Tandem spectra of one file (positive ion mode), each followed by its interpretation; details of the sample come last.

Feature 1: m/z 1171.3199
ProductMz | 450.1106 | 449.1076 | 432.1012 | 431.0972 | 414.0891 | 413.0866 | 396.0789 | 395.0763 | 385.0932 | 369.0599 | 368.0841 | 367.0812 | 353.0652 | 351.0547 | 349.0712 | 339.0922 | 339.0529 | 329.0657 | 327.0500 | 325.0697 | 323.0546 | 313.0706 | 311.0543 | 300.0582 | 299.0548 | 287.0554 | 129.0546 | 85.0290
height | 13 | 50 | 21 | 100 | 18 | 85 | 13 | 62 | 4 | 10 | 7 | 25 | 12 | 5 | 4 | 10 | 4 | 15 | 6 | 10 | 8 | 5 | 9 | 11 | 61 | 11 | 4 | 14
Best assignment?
Best ion formula, uncertain: C54H59O29+. Another ion of the same compound would help confirm this. (p = 0.86). Eluted at 2.8 min.
Fragment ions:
- 449.1076 = C21H21O11+
- 431.0972 = C21H19O10+
- 413.0866 = C21H17O9+
- 395.0763 = C21H15O8+
- 385.0932 = C20H17O8+
- 369.0599 = C19H13O8+
- 367.0812 = C20H15O7+
- 353.0652 = C19H13O7+
- 339.0922 = C12H19O11+
- 329.0657 = C17H13O7+
- 327.0500 = C17H11O7+
- 323.0546 = C18H11O6+
- 313.0706 = C17H13O6+
- 311.0543 = C17H11O6+
- 299.0548 = C16H11O6+
- 287.0554 = C15H11O6+
- 85.0290 = C4H5O2+

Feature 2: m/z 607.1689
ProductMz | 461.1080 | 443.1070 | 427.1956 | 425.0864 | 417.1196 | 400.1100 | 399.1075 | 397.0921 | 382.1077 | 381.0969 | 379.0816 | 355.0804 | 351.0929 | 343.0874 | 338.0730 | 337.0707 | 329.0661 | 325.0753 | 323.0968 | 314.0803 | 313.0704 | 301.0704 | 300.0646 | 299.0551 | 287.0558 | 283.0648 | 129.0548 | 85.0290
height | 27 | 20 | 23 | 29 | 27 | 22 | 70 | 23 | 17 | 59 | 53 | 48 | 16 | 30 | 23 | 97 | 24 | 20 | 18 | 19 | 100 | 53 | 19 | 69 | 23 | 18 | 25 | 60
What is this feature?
Best ion formula, uncertain: C28H31O15+. Another ion of the same compound would help confirm this. (p = 0.55). Eluted at 2.8 min.
Fragment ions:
- 461.1080 = C22H21O11+
- 425.0864 = C22H17O9+
- 417.1196 = C21H21O9+
- 399.1075 = C21H19O8+
- 397.0921 = C21H17O8+
- 381.0969 = C21H17O7+
- 379.0816 = C21H15O7+
- 355.0804 = C19H15O7+
- 351.0929 = C13H19O11+
- 343.0874 = C11H19O12+
- 337.0707 = C19H13O6+
- 329.0661 = C17H13O7+
- 323.0968 = C12H19O10+
- 314.0803 = C17H14O6+•
- 313.0704 = C17H13O6+
- 301.0704 = C16H13O6+
- 300.0646 = C16H12O6+•
- 299.0551 = C16H11O6+
- 287.0558 = C15H11O6+
- 129.0548 = C6H9O3+
- 85.0290 = C4H5O2+

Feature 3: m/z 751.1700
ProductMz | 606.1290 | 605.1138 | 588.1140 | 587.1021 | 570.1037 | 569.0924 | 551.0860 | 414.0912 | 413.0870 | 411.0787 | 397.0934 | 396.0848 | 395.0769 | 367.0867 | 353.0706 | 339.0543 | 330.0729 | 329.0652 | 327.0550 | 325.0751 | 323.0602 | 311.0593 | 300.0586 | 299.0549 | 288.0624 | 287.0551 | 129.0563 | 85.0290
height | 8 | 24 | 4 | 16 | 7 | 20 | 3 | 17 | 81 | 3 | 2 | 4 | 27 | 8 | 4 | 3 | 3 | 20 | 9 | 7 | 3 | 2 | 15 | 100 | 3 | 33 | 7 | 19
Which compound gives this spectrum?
Formula candidates: C31H36NaO20+ 0.52. If right, neutral C31H36O20, [M+Na]+. Under C31H36NaO20+: fragments: 587.1021 C25H24NaO15+, 569.0924 C25H22NaO14+, 395.0769 C21H15O8+, 325.0751 C9H18NaO11+, 299.0549 C16H11O6+, 287.0551 C15H11O6+, 85.0290 C4H5O2+. Precursor loses C6H10O4 to 605.1138. Eluted at 2.8 min.

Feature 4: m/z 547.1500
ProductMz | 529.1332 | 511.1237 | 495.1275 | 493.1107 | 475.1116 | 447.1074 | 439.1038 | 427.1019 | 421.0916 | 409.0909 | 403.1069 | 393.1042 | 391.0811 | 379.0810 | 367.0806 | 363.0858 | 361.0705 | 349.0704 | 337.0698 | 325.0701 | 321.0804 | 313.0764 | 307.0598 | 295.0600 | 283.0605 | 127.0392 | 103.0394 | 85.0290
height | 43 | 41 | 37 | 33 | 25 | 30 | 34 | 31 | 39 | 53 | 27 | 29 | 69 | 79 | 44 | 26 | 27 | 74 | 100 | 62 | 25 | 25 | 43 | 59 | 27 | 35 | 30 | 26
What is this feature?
Small ions: 127.0392 C6H7O3+, 103.0394 C4H7O3+, 85.0290 C4H5O2+. Eluted at 2.8 min.

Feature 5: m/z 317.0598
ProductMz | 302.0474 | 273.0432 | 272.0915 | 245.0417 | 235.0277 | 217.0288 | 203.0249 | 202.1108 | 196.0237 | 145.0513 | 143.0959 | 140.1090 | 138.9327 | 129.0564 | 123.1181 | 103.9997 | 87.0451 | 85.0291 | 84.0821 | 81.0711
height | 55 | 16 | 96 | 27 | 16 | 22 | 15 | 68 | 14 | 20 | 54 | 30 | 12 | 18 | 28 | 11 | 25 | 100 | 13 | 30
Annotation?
Small ions: 85.0291 C4H5O2+. Eluted at 2.9 min.

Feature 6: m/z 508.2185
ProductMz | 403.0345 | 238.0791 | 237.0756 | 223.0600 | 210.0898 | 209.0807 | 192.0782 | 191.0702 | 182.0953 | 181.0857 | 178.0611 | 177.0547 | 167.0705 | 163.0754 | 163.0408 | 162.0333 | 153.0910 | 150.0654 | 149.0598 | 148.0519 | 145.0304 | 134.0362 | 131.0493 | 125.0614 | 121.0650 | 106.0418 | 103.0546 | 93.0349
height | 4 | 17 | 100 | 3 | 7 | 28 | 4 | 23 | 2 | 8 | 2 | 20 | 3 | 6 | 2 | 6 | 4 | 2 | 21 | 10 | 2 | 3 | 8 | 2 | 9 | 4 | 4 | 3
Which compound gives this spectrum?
Likely formula C25H30O10 ([M+NH4]+, ion C25H34NO10+). (p = 0.81). Eluted at 2.9 min.
Fragment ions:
- 237.0756 = C12H13O5+
- 209.0807 = C11H13O4+
- 191.0702 = C11H11O3+
- 181.0857 = C10H13O3+
- 177.0547 = C10H9O3+
- 163.0754 = C10H11O2+
- 153.0910 = C9H13O2+
- 149.0598 = C9H9O2+
- 131.0493 = C9H7O+
- 121.0650 = C8H9O+

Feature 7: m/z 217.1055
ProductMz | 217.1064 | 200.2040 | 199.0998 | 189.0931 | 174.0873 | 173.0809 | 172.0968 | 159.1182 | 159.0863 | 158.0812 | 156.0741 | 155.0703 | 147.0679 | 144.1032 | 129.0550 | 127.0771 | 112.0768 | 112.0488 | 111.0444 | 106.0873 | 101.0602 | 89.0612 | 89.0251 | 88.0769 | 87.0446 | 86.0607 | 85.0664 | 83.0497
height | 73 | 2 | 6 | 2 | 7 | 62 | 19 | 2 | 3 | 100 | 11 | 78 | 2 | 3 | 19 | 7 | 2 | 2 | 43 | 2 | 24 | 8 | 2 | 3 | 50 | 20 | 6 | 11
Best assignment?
Best ion formula, uncertain: C9H14N4NaO+. The call may need more than this one scan. Eluted at 2.9 min.

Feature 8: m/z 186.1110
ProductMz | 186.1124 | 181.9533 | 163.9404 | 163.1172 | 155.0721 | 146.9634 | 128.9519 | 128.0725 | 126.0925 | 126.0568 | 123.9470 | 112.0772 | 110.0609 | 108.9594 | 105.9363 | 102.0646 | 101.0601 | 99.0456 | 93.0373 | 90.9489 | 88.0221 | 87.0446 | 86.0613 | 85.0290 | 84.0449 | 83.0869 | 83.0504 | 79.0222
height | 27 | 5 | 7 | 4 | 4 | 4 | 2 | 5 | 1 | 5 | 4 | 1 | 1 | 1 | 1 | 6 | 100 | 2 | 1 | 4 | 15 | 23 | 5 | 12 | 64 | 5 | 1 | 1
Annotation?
Small ions: 101.0601 C5H9O2+. Eluted at 2.9 min.

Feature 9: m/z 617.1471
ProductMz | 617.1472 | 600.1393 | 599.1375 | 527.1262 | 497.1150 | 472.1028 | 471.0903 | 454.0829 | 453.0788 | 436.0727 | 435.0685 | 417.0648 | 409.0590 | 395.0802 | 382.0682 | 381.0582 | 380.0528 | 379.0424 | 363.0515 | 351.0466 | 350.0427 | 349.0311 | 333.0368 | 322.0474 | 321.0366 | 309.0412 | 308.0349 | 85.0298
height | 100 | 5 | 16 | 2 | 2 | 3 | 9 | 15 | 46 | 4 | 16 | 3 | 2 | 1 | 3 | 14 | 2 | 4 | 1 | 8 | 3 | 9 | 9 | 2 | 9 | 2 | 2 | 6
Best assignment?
Likely 2''-O-rhamnosylisoorietin, CC1OC(OC2C(c3c(O)cc4oc(-c5ccc(O)c(O)c5)cc(=O)c4c3O)OC(CO)C(O)C2O)C(O)C(O)C1O or a close isomer (C27H30O15, [M+Na]+). (p = 0.85). Eluted at 2.9 min.
Fragment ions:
- 617.1472 = precursor
- 599.1375 = C27H28NaO14+ loss of H2O
- 471.0903 = C21H20NaO11+
- 453.0788 = C21H18NaO10+
- 435.0685 = C21H16NaO9+
- 417.0648 = C14H18NaO13+
- 409.0590 = C12H18NaO14+
- 381.0582 = C18H14NaO8+
- 379.0424 = C18H12NaO8+
- 351.0466 = C17H12NaO7+
- 349.0311 = C17H10NaO7+
- 333.0368 = C17H10NaO6+
- 321.0366 = C16H10NaO6+
- 309.0412 = C17H9O6+
Ranked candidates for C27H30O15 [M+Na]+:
- 0.33 2''-O-rhamnosylisoorietin, CC1OC(OC2C(c3c(O)cc4oc(-c5ccc(O)c(O)c5)cc(=O)c4c3O)OC(CO)C(O)C2O)C(O)C(O)C1O
- 0.04 Orientin 2''-O-rhamnoside, CC1OC(OC2C(c3c(O)cc(O)c4c(=O)cc(-c5ccc(O)c(O)c5)oc34)OC(CO)C(O)C2O)C(O)C(O)C1O
- 0.63 not listed

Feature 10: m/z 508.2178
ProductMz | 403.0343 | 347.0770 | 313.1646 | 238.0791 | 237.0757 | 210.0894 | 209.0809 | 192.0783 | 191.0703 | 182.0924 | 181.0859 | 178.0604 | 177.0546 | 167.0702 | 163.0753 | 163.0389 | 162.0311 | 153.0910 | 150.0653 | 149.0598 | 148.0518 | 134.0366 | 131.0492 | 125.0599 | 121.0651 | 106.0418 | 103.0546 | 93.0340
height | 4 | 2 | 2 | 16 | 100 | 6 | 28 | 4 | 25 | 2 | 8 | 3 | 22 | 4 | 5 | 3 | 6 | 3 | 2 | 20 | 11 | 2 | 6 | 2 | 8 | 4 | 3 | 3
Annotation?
Likely formula C25H30O10 ([M+NH4]+, ion C25H34NO10+). (p = 0.81). Eluted at 3.0 min.
Fragment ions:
- 237.0757 = C12H13O5+
- 209.0809 = C11H13O4+
- 191.0703 = C11H11O3+
- 181.0859 = C10H13O3+
- 177.0546 = C10H9O3+
- 163.0753 = C10H11O2+
- 149.0598 = C9H9O2+
- 148.0518 = C9H8O2+•
- 131.0492 = C9H7O+
- 121.0651 = C8H9O+

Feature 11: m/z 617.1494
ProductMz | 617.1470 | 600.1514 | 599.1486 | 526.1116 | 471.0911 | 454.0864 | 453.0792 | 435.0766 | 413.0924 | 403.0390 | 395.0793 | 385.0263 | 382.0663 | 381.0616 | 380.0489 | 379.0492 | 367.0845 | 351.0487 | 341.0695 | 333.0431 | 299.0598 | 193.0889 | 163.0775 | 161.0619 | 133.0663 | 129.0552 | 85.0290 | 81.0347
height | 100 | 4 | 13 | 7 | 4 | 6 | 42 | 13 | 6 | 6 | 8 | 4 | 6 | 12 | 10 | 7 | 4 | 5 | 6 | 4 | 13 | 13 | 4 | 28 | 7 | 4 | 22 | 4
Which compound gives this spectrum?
Tentatively 2''-O-rhamnosylisoorietin, CC1OC(OC2C(c3c(O)cc4oc(-c5ccc(O)c(O)c5)cc(=O)c4c3O)OC(CO)C(O)C2O)C(O)C(O)C1O or a related isomer (C27H30O15, [M+Na]+). (p = 0.69). Eluted at 3.0 min.
Fragment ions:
- 617.1470 = precursor
- 471.0911 = C21H20NaO11+
- 454.0864 = C21H19NaO10+•
- 453.0792 = C21H18NaO10+
- 395.0793 = C12H20NaO13+
- 385.0263 = C11H13O15+
- 382.0663 = C18H15NaO8+•
- 381.0616 = C20H13O8+
- 379.0492 = C11H16NaO13+
- 367.0845 = C11H20NaO12+
- 351.0487 = C17H12NaO7+
- 341.0695 = C9H18NaO12+
- 333.0431 = C10H14NaO11+
- 299.0598 = C7H16NaO11+
- 129.0552 = C6H9O3+
- 85.0290 = C4H5O2+

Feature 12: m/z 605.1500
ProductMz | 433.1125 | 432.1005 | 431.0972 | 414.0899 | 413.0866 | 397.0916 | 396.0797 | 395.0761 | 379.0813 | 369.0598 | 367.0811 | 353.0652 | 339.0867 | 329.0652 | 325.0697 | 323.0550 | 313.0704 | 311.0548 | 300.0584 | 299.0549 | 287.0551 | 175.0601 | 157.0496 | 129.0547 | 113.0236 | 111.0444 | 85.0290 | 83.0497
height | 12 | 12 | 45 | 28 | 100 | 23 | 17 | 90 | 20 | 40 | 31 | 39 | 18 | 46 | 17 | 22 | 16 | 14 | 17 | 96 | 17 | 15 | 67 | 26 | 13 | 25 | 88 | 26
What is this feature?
Likely formula C28H28O15 ([M+H]+, ion C28H29O15+). Class: Flavonoids. (p = 0.79). Eluted at 3.0 min.
Fragment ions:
- 433.1125 = C21H21O10+
- 431.0972 = C21H19O10+
- 413.0866 = C21H17O9+
- 397.0916 = C21H17O8+
- 395.0761 = C21H15O8+
- 379.0813 = C21H15O7+
- 369.0598 = C19H13O8+
- 367.0811 = C20H15O7+
- 353.0652 = C19H13O7+
- 339.0867 = C19H15O6+
- 329.0652 = C17H13O7+
- 323.0550 = C18H11O6+
- 313.0704 = C17H13O6+
- 311.0548 = C17H11O6+
- 299.0549 = C16H11O6+
- 287.0551 = C15H11O6+
- 175.0601 = C7H11O5+
- 157.0496 = C7H9O4+
- 129.0547 = C6H9O3+
- 113.0236 = C5H5O3+
- 111.0444 = C6H7O2+
- 85.0290 = C4H5O2+
- 83.0497 = C5H7O+

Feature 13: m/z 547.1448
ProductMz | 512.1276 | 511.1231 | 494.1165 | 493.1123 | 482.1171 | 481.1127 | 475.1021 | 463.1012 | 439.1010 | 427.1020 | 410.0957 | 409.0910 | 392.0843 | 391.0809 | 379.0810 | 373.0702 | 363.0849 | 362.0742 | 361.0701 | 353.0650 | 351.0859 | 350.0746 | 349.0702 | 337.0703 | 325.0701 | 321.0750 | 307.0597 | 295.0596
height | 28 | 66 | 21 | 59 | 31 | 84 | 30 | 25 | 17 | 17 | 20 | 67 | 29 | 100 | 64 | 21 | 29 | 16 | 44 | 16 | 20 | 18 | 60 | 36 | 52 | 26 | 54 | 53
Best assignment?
The ion is C26H27O13+. Class: Flavonoids. (p = 1.00). Eluted at 3.1 min.
Fragment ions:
- 511.1231 = C26H23O11+ loss of 2 H2O
- 493.1123 = C26H21O10+ loss of 3 H2O
- 481.1127 = C25H21O10+ loss of CH6O3
- 475.1021 = C26H19O9+ loss of H8O4
- 463.1012 = C25H19O9+ loss of CH8O4
- 427.1020 = C22H19O9+
- 409.0910 = C22H17O8+
- 379.0810 = C21H15O7+
- 353.0650 = C19H13O7+
- 351.0859 = C20H15O6+
- 349.0702 = C20H13O6+
- 337.0703 = C19H13O6+
- 325.0701 = C18H13O6+
- 321.0750 = C19H13O5+
- 307.0597 = C18H11O5+
- 295.0596 = C17H11O5+

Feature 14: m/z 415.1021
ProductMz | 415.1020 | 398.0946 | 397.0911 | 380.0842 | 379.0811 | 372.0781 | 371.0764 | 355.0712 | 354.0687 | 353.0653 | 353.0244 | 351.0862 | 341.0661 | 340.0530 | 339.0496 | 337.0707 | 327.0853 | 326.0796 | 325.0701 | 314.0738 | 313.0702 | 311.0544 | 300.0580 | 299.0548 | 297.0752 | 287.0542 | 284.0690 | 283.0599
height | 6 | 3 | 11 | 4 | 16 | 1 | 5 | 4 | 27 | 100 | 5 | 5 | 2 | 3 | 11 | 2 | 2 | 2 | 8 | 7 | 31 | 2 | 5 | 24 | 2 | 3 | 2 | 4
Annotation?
Likely formula C21H18O9 ([M+H]+, ion C21H19O9+). Class: Flavonoids. (p = 0.86). Eluted at 3.1 min.
Fragment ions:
- 415.1020 = precursor
- 397.0911 = C21H17O8+ loss of H2O
- 379.0811 = C21H15O7+ loss of 2 H2O
- 371.0764 = C19H15O8+ loss of C2H4O
- 353.0653 = C19H13O7+ loss of C2H6O2
- 351.0862 = C20H15O6+ loss of CH2O2 + H2O
- 339.0496 = C18H11O7+ loss of C3H8O2
- 325.0701 = C18H13O6+ loss of C3H6O3
- 313.0702 = C17H13O6+
- 299.0548 = C16H11O6+
Ranked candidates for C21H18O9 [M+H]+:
- 0.10 CC1OC(c2c(O)cc(O)c3c(=O)cc(-c4ccc(O)c(O)c4)oc23)CC(=O)C1O
- 0.90 not listed

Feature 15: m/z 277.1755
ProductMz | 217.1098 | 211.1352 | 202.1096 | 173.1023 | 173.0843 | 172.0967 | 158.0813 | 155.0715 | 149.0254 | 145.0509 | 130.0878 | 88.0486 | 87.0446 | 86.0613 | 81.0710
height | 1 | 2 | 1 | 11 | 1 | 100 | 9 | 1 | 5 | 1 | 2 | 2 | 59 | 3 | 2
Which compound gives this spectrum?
Best ion formula, uncertain: C12H25N2O5+. (p = 0.90). Eluted at 3.1 min.
Fragment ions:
- 172.0967 = C8H14NO3+
- 158.0813 = C7H12NO3+
- 87.0446 = C4H7O2+

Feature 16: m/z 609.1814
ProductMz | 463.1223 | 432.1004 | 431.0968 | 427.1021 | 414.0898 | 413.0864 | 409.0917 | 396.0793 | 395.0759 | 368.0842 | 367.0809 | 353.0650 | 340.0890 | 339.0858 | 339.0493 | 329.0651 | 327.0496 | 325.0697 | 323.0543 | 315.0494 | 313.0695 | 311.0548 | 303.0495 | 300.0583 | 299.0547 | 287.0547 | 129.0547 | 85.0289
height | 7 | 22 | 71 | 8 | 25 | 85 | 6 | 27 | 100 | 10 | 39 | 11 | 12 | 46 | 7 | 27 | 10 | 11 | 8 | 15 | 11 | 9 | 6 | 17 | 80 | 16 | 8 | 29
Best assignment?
Likely formula C28H32O15 ([M+H]+, ion C28H33O15+). Class: Flavonoids. (p = 0.96). Eluted at 3.2 min.
Fragment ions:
- 463.1223 = C22H23O11+
- 431.0968 = C21H19O10+
- 427.1021 = C22H19O9+
- 413.0864 = C21H17O9+
- 367.0809 = C20H15O7+
- 353.0650 = C19H13O7+
- 339.0858 = C19H15O6+
- 339.0493 = C18H11O7+
- 329.0651 = C17H13O7+
- 327.0496 = C17H11O7+
- 323.0543 = C18H11O6+
- 315.0494 = C16H11O7+
- 311.0548 = C17H11O6+
- 303.0495 = C15H11O7+
- 299.0547 = C16H11O6+
- 287.0547 = C15H11O6+
- 129.0547 = C6H9O3+
- 85.0289 = C4H5O2+

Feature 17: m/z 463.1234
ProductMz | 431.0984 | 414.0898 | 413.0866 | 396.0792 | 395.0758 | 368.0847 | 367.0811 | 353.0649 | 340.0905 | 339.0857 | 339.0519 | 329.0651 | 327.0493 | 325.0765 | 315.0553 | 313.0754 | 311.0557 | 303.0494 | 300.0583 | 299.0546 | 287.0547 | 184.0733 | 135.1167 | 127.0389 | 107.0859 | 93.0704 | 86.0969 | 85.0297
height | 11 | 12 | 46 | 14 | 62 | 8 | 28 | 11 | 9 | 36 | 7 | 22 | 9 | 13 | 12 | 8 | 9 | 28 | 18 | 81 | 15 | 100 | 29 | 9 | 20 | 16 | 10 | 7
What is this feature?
Precursor loses CH4O to 431.0984. Small ions: 135.1167 C10H15+, 107.0859 C8H11+, 93.0704 C7H9+, 86.0969 C5H12N+. Eluted at 3.2 min.

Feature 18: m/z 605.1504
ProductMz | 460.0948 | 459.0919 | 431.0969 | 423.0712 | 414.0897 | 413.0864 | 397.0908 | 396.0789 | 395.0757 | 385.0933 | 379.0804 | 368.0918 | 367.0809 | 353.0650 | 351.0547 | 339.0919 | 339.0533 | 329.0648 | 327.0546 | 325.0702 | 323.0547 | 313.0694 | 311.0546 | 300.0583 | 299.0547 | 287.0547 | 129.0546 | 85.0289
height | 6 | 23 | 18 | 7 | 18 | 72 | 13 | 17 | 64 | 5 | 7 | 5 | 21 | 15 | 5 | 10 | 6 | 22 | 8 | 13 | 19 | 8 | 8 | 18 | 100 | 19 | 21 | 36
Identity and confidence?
Likely formula C28H28O15 ([M+H]+, ion C28H29O15+). (p = 0.81). Eluted at 3.2 min.
Fragment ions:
- 459.0919 = C22H19O11+
- 431.0969 = C21H19O10+
- 423.0712 = C22H15O9+
- 413.0864 = C21H17O9+
- 397.0908 = C21H17O8+
- 395.0757 = C21H15O8+
- 385.0933 = C20H17O8+
- 379.0804 = C21H15O7+
- 367.0809 = C20H15O7+
- 353.0650 = C19H13O7+
- 339.0919 = C12H19O11+
- 329.0648 = C17H13O7+
- 325.0702 = C18H13O6+
- 323.0547 = C18H11O6+
- 311.0546 = C17H11O6+
- 299.0547 = C16H11O6+
- 287.0547 = C15H11O6+
- 129.0546 = C6H9O3+
- 85.0289 = C4H5O2+

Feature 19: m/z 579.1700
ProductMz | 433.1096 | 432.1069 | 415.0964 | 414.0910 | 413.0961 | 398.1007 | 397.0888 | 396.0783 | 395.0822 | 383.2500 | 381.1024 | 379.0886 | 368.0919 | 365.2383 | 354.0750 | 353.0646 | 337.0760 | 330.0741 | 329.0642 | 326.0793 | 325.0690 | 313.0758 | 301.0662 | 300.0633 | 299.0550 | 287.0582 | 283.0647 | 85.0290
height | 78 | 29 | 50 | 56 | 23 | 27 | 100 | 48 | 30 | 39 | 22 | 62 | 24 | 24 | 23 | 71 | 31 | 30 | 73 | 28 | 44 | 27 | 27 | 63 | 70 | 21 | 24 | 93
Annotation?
Likely formula C27H30O14 ([M+H]+, ion C27H31O14+). Eluted at 3.3 min.

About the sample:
Organism: Zea mays
Acquired on: Q-Exactive
Method: Q-Exactive LC-MS/MS
Health: healthy
Dataset: 3D-Maize I
